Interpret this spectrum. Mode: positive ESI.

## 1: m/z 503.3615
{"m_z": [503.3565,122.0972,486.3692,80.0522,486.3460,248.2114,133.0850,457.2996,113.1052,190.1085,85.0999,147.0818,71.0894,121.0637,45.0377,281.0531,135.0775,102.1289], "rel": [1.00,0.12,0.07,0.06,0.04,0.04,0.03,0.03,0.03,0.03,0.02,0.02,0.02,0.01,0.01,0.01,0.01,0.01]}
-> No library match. Formula: undetermined. Low-mass fragments fit 122.0972 C8H12N+, 102.1289 C6H16N+, 85.0999 C6H13+. It comes off at 764 s.

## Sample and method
Source given for the study: unidentified soil organisms
MS platform: TripleTOF 5600
Study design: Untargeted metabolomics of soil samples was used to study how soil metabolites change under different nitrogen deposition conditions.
Method: positive mode, TripleTOF 5600
Material: soil
Project: Nitrogen deposition soil samples
Tags: untargeted soil metabolomics
Accession: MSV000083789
